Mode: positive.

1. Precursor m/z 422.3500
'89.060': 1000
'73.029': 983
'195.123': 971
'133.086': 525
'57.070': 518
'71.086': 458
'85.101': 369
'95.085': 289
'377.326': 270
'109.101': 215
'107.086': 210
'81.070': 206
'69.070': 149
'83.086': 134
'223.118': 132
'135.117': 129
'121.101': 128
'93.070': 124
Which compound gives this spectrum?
C22H48NO6+; most likely C22H44O6 as [M+NH4]+. No structure assigned. Class: Carboxylic acids and derivatives. (p = 0.89). Elutes at 345 s.
Chance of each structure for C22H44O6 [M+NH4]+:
0.20 CCCCCCCCCCCCCOCCOCCOCCOCCOC=O (in silico)
0.80 not listed
Peaks:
57.070: C4H9+
69.070: C5H9+
71.086: C5H11+
73.029: C3H5O2+
81.070: C6H9+
83.086: C6H11+
85.101: C6H13+
93.070: C7H9+
95.085: C7H11+
107.086: C8H11+
109.101: C8H13+
135.117: C10H15+
195.123: C8H19O5+
223.118: C9H19O6+
377.326: C21H45O5+ loss of CH3NO

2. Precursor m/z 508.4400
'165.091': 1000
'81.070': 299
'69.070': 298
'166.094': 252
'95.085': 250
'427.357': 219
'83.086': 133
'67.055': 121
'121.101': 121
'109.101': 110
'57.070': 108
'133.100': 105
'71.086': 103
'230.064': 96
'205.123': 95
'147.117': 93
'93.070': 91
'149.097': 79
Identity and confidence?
Best ion formula, uncertain: C31H58NO4+. (p = 0.74). Elutes at 345 s.
Peaks:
57.070: C4H9+
67.055: C5H7+
69.070: C5H9+
71.086: C5H11+
81.070: C6H9+
83.086: C6H11+
93.070: C7H9+
95.085: C7H11+
109.101: C8H13+
133.100: C10H13+
147.117: C11H15+
149.097: C10H13O+
165.091: C10H13O2+
205.123: C13H17O2+
427.357: C29H47O2+ loss of C2H11NO2

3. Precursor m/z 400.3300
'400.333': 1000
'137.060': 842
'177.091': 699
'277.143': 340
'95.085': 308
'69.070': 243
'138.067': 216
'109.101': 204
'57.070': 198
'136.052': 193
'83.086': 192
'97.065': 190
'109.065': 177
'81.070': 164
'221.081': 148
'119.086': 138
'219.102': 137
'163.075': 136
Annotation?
By mass alone: 119.086 C9H11+, 109.101 C8H13+, 95.085 C7H11+, 83.086 C6H11+, 81.070 C6H9+, 69.070 C5H9+, 57.070 C4H9+. Formula: undetermined. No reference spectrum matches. Elutes at 345 s.

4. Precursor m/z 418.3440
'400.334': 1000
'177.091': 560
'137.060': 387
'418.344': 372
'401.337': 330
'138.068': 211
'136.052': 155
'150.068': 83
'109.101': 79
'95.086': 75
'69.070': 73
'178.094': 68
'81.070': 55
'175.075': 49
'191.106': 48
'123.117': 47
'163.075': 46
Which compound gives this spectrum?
Mass differences fit H2O to 400.334. Ranked ion formulas (unconfirmed): C25H44N3O2+, score 0.72. The first would be C25H43N3O2 as [M+H]+. Assuming C25H44N3O2+: main product ions: 400.334 C25H42N3O+, 191.106 C12H15O2+, 177.091 C11H13O2+, 175.075 C11H11O2+, 163.075 C10H11O2+, 137.060 C8H9O2+, 123.117 C9H15+, 109.101 C8H13+, 95.086 C7H11+, 81.070 C6H9+, 69.070 C5H9+. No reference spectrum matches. Elutes at 345 s.

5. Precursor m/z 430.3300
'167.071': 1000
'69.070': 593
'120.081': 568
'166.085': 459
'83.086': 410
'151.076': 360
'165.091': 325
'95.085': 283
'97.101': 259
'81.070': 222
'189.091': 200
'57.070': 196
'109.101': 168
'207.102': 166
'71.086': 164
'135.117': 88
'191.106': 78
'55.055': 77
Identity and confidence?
Tentatively the lipid FA 18:1 amide of phenylalanine (C27H43NO3, [M+H]+). (p = 0.50). Elutes at 346 s.
Peaks:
55.055: C4H7+
57.070: C4H9+
69.070: C5H9+
71.086: C5H11+
81.070: C6H9+
83.086: C6H11+
95.085: C7H11+
97.101: C7H13+
109.101: C8H13+
120.081: C8H10N+
135.117: C10H15+
151.076: C9H11O2+
165.091: C10H13O2+
166.085: C9H12NO2+
167.071: C9H11O3+
189.091: C12H13O2+
191.106: C12H15O2+
207.102: C12H15O3+

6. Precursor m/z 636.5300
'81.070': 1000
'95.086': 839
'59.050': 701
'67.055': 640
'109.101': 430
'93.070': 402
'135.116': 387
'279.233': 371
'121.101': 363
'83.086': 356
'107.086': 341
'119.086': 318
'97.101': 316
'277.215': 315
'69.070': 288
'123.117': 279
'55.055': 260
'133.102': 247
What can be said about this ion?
By mass alone: 133.102 C10H13+, 123.117 C9H15+, 119.086 C9H11+, 109.101 C8H13+, 107.086 C8H11+, 97.101 C7H13+, 95.086 C7H11+, 93.070 C7H9+, 83.086 C6H11+, 81.070 C6H9+, 69.070 C5H9+, 67.055 C5H7+, 59.050 C3H7O+, 55.055 C4H7+. Ranked ion formulas (unconfirmed): C37H70N3O5+, score 0.10. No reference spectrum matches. Elutes at 346 s.

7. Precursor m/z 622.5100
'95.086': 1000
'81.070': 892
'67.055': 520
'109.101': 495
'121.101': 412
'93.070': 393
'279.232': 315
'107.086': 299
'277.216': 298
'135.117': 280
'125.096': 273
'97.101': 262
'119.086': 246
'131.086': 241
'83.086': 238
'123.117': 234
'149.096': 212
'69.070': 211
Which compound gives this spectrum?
Best ion formula, uncertain: C37H68NO6+. (p = 0.53). Elutes at 346 s.
Chance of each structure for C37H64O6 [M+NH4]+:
0.10 CCCCCC1OC1CC=CCCCCCCCC(=O)OCOC(=O)CCCCCCCC=CCC1OC1CCCCC
0.04 CCCCCCCCCCC(O)C1CCC(C2CCC(C3CCC(CCCCCCCCCC4=CC(C)OC4=O)O3)O2)O1
0.04 Chamuvarinin, CCCCCCC1CCCC(C2CCC(C3CCC(C(O)CCCCCCCCCCCCC4=CC(C)OC4=O)O3)O2)O1
0.04 CCCCCCCCCCC(O)C1CCC(C2CCC(C(O)CCCCCCCCCC=CCC3=CC(C)OC3=O)O2)O1
0.03 CCCCCCCCCCCCC(O)C1CCC(C2CCC(CC=CCCCCCCC(O)CC3=CC(C)OC3=O)O2)O1
0.75 not listed
Peaks:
67.055: C5H7+
69.070: C5H9+
81.070: C6H9+
83.086: C6H11+
93.070: C7H9+
95.086: C7H11+
97.101: C7H13+
107.086: C8H11+
109.101: C8H13+
119.086: C9H11+
123.117: C9H15+
125.096: C8H13O+
131.086: C10H11+
135.117: C10H15+
149.096: C10H13O+
277.216: C18H29O2+
279.232: C18H31O2+

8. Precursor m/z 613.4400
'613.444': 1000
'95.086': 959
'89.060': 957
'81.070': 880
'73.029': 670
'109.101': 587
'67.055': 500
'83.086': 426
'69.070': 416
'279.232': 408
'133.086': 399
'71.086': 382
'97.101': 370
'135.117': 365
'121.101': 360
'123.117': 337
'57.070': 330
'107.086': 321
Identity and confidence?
C36H62NaO6+; most likely C36H62O6 as [M+Na]+. No structure assigned. (p = 0.77). Elutes at 347 s.
Peaks:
57.070: C4H9+
67.055: C5H7+
69.070: C5H9+
71.086: C5H11+
73.029: C3H5O2+
81.070: C6H9+
83.086: C6H11+
95.086: C7H11+
97.101: C7H13+
107.086: C8H11+
109.101: C8H13+
123.117: C9H15+
135.117: C10H15+
279.232: C18H31O2+
613.444: C36H62NaO6+ (precursor)

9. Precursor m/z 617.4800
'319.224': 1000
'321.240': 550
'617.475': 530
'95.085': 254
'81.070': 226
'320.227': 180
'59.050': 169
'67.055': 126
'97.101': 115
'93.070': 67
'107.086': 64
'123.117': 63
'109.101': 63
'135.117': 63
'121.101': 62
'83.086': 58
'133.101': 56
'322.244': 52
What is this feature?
By mass alone: 135.117 C10H15+, 133.101 C10H13+, 123.117 C9H15+, 109.101 C8H13+, 107.086 C8H11+, 97.101 C7H13+, 95.085 C7H11+, 93.070 C7H9+, 83.086 C6H11+, 81.070 C6H9+, 67.055 C5H7+, 59.050 C3H7O+. Formula: undetermined. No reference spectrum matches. Elutes at 347 s.

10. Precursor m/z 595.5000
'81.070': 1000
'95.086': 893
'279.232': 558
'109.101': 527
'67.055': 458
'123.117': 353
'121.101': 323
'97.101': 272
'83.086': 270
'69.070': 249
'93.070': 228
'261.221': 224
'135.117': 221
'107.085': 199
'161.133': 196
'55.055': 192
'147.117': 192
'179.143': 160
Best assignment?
By mass alone: 161.133 C12H17+, 147.117 C11H15+, 135.117 C10H15+, 123.117 C9H15+, 109.101 C8H13+, 107.085 C8H11+, 97.101 C7H13+, 95.086 C7H11+, 93.070 C7H9+, 83.086 C6H11+, 81.070 C6H9+, 69.070 C5H9+, 67.055 C5H7+, 55.055 C4H7+. Formula: undetermined. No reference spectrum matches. Elutes at 348 s.

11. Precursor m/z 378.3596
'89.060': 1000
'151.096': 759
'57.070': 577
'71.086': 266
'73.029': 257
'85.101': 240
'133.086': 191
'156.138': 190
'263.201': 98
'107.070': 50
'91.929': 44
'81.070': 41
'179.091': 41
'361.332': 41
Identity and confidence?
Tentatively 2-[2-(2-pentadecoxyethoxy)ethoxy]ethanol, CCCCCCCCCCCCCCCOCCOCCOCCO or a related isomer (C21H44O4, [M+NH4]+). Class: Organooxygen compounds. (p = 0.70). Elutes at 349 s.
Chance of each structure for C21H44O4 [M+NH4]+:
0.70 2-[2-(2-pentadecoxyethoxy)ethoxy]ethanol, CCCCCCCCCCCCCCCOCCOCCOCCO
0.30 not listed
Peaks:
57.070: C4H9+
71.086: C5H11+
73.029: C3H5O2+
81.070: C6H9+
85.101: C6H13+
107.070: C4H11O3+
151.096: C6H15O4+
156.138: C9H18NO+
361.332: C21H45O4+ loss of NH3

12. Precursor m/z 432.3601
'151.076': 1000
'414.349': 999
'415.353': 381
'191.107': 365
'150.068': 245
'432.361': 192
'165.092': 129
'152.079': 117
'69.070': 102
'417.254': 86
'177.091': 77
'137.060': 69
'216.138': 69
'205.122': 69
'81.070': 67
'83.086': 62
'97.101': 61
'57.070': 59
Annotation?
Mass differences fit H2O to 414.349. Ranked ion formulas (unconfirmed): C26H46N3O2+, score 0.62. The first would be C26H45N3O2 as [M+H]+. Assuming C26H46N3O2+: fragment formulas: 414.349 C26H44N3O+, 216.138 C14H18NO+, 205.122 C13H17O2+, 191.107 C12H15O2+, 177.091 C11H13O2+, 165.092 C10H13O2+, 151.076 C9H11O2+, 137.060 C8H9O2+, 97.101 C7H13+, 83.086 C6H11+, 81.070 C6H9+, 69.070 C5H9+, 57.070 C4H9+. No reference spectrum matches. Elutes at 349 s.

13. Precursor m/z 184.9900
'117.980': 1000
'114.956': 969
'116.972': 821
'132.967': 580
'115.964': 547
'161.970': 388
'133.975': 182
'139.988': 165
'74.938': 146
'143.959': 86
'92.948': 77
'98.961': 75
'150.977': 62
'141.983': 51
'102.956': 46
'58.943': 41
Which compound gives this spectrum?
Reads as inorganic or metal-containing ion. (p = 0.80). Elutes at 351 s.

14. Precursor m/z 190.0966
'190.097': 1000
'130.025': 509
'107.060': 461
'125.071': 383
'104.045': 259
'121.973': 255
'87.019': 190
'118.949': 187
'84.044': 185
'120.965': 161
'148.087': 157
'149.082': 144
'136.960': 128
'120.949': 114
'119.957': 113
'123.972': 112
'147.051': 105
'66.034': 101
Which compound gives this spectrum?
C10H12N3O+; most likely C10H11N3O as [M+H]+. No structure assigned. Elutes at 352 s.

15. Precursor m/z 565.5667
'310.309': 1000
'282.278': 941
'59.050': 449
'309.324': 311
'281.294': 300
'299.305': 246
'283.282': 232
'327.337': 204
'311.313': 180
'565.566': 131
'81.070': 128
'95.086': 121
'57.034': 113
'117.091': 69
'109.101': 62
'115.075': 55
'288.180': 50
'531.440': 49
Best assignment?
Tentatively N-[2-(hexadecanoylamino)ethyl]octadecanamide, CCCCCCCCCCCCCCCCCC(=O)NCCNC(=O)CCCCCCCCCCCCCCC or a related isomer (C36H72N2O2, [M+H]+). Class: Fatty Acyls. (p = 0.52). Elutes at 353 s.
Chance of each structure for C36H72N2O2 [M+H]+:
0.45 N-[2-(hexadecanoylamino)ethyl]octadecanamide, CCCCCCCCCCCCCCCCCC(=O)NCCNC(=O)CCCCCCCCCCCCCCC
0.55 not listed
Peaks:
57.034: C3H5O+
59.050: C3H7O+
81.070: C6H9+
95.086: C7H11+
109.101: C8H13+
115.075: C6H11O2+
117.091: C6H13O2+
281.294: C18H37N2+
282.278: C18H36NO+
299.305: C18H39N2O+
309.324: C20H41N2+
310.309: C20H40NO+
327.337: C20H43N2O+
565.566: C36H73N2O2+ (precursor)

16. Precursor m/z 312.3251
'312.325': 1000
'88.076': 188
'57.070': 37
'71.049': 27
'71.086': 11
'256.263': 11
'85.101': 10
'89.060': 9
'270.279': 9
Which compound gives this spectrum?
Tentatively N-hexadecylbutanamide, CCCCCCCCCCCCCCCCNC(=O)CCC or a related isomer (C20H41NO, [M+H]+). (p = 0.50). Elutes at 355 s.
Chance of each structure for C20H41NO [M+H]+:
0.35 N-hexadecylbutanamide, CCCCCCCCCCCCCCCCNC(=O)CCC
0.04 N-hexadecyl-2-methylpropanamide, CCCCCCCCCCCCCCCCNC(=O)C(C)C
0.61 not listed
Peaks:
57.070: C4H9+
71.049: C4H7O+
71.086: C5H11+
85.101: C6H13+
88.076: C4H10NO+
256.263: C16H34NO+ loss of C4H8
270.279: C17H36NO+ loss of C3H6
312.325: C20H42NO+ (precursor)

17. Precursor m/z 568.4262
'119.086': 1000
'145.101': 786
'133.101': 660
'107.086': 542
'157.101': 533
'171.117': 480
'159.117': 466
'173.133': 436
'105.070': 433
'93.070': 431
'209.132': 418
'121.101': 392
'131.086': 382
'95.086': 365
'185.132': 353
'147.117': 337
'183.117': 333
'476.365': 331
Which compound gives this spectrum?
By mass alone: 173.133 C13H17+, 171.117 C13H15+, 159.117 C12H15+, 157.101 C12H13+, 147.117 C11H15+, 145.101 C11H13+, 133.101 C10H13+, 131.086 C10H11+, 119.086 C9H11+, 107.086 C8H11+, 105.070 C8H9+, 95.086 C7H11+, 93.070 C7H9+. Formula: undetermined. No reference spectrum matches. Elutes at 355 s.

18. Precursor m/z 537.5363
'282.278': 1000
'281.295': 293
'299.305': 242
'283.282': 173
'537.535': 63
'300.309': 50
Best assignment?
Tentatively N-[2-(hexadecanoylamino)ethyl]hexadecanamide, CCCCCCCCCCCCCCCC(=O)NCCNC(=O)CCCCCCCCCCCCCCC or a related isomer (C34H68N2O2, [M+H]+). (p = 0.68). Elutes at 356 s.
Chance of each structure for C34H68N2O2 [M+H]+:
0.68 N-[2-(hexadecanoylamino)ethyl]hexadecanamide, CCCCCCCCCCCCCCCC(=O)NCCNC(=O)CCCCCCCCCCCCCCC
0.32 not listed
Peaks:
281.295: C18H37N2+
282.278: C18H36NO+
299.305: C18H39N2O+
537.535: C34H69N2O2+ (precursor)

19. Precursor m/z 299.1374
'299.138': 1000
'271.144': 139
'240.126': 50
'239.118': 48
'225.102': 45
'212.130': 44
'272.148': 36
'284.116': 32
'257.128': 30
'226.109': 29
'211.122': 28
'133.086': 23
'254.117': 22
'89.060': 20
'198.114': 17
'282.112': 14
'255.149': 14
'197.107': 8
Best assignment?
C17H19N2O3+; most likely C17H18N2O3 as [M+H]+. No structure assigned. A better scan would help confirm this. (p = 0.79). Elutes at 356 s.
Peaks:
197.107: C13H13N2+
211.122: C14H15N2+ loss of C3H4O3
225.102: C14H13N2O+ loss of C3H6O2
239.118: C15H15N2O+ loss of C2H4O2
254.117: C16H16NO2+ loss of CH3NO
255.149: C16H19N2O+ loss of CO2
257.128: C15H17N2O2+ loss of C2H2O
271.144: C16H19N2O2+ loss of CO
282.112: C17H16NO3+ loss of NH3
299.138: C17H19N2O3+ (precursor)

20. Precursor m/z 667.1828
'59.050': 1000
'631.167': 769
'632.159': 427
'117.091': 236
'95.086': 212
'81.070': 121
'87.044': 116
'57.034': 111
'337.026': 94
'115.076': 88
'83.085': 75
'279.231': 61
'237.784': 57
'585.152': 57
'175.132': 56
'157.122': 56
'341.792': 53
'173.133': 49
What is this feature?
By mass alone: 95.086 C7H11+, 87.044 C4H7O2+, 83.085 C6H11+, 81.070 C6H9+, 59.050 C3H7O+, 57.034 C3H5O+. Formula: undetermined. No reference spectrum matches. Elutes at 356 s.

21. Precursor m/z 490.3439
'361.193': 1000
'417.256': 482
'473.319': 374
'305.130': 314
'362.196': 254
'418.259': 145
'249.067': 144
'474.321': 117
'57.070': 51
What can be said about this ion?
Best ion formula, uncertain: C29H49NO3P+. Class: Benzene and substituted derivatives. A better scan would help confirm this. (p = 0.77). Elutes at 358 s.
Chance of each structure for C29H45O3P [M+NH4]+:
0.29 bis(2,4-ditert-butylphenyl) methyl phosphite, COP(Oc1ccc(C(C)(C)C)cc1C(C)(C)C)Oc1ccc(C(C)(C)C)cc1C(C)(C)C
0.08 CC(C)(C)c1ccc(OP(C)(=O)Oc2ccc(C(C)(C)C)cc2C(C)(C)C)c(C(C)(C)C)c1
0.63 not listed
Peaks:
57.070: C4H9+
249.067: C13H14O3P+
305.130: C17H22O3P+
361.193: C21H30O3P+
417.256: C25H38O3P+ loss of C4H11N
473.319: C29H46O3P+ loss of NH3

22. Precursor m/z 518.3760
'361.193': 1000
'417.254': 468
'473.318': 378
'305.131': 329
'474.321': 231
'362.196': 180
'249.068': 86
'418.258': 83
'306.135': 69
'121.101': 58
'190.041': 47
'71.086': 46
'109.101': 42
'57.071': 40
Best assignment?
Mass differences fit C2H7N to 473.318. Formula: undetermined. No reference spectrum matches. Elutes at 358 s.

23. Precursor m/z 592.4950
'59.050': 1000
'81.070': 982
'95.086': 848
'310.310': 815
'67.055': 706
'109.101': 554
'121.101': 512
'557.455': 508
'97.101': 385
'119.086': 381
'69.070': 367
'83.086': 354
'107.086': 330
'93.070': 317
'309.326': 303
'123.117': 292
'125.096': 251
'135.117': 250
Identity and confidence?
Ranked ion formulas (unconfirmed): C36H66NO5+, score 0.52. The first would be C36H62O5 as [M+NH4]+. Assuming C36H66NO5+: peaks explained: 557.455 C36H61O4+, 310.310 C20H40NO+, 135.117 C10H15+, 125.096 C8H13O+, 123.117 C9H15+, 119.086 C9H11+, 109.101 C8H13+, 107.086 C8H11+, 97.101 C7H13+, 95.086 C7H11+, 93.070 C7H9+, 83.086 C6H11+, 81.070 C6H9+, 69.070 C5H9+, 67.055 C5H7+, 59.050 C3H7O+. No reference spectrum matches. Elutes at 358 s.

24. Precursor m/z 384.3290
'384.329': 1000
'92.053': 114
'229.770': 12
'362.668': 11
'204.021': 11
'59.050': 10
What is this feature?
By mass alone: 59.050 C3H7O+. Ranked ion formulas (unconfirmed): C23H46NOS+, score 0.14. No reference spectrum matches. Elutes at 360 s.

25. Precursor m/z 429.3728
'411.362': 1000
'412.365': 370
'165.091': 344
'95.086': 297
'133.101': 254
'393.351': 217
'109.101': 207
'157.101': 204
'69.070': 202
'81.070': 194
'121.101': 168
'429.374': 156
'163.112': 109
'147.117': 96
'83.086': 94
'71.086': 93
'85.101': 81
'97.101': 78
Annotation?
C29H49O2+; most likely C29H48O2 as [M+H]+. No structure assigned. (p = 0.81). Elutes at 360 s.
Chance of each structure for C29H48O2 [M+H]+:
0.28 CCC(CCC(C)C1CCC2C3C(=O)C=C4CC(O)CCC4(C)C3CCC12C)C(C)C
0.07 6alpha-hydroxystigmast-4-en-3-one, CCC(CCC(C)C1CCC2C3CC(O)C4=CC(=O)CCC4(C)C3CCC12C)C(C)C
0.05 CCC(CCC(C)C1CCC2C3C(C=O)=C4CC(O)CCC4(C)C3CCC12C)C(C)C
0.60 not listed
Peaks:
69.070: C5H9+
71.086: C5H11+
81.070: C6H9+
83.086: C6H11+
85.101: C6H13+
95.086: C7H11+
97.101: C7H13+
109.101: C8H13+
133.101: C10H13+
147.117: C11H15+
157.101: C12H13+
163.112: C11H15O+
165.091: C10H13O2+
393.351: C29H45+ loss of 2 H2O
411.362: C29H47O+ loss of H2O
429.374: C29H49O2+ (precursor)

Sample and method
Species: Mus musculus
Acquired on: Q Exactive
Preparation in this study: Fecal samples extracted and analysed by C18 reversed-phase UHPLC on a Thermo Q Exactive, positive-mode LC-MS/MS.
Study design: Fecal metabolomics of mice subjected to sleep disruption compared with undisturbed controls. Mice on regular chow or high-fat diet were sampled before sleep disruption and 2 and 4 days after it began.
Medium: regular chow diet
Time: day 4 of sleep disruption
Strain: C57BL/6N
Method: C18 RP UHPLC, Q Exactive, positive mode
Latitude and longitude as deposited: 42.06 N, 87.67 W
Material: feces
Treatment: control (no sleep disruption)
Data set: ONR MouseStudy
Keywords: Sleep Disruption
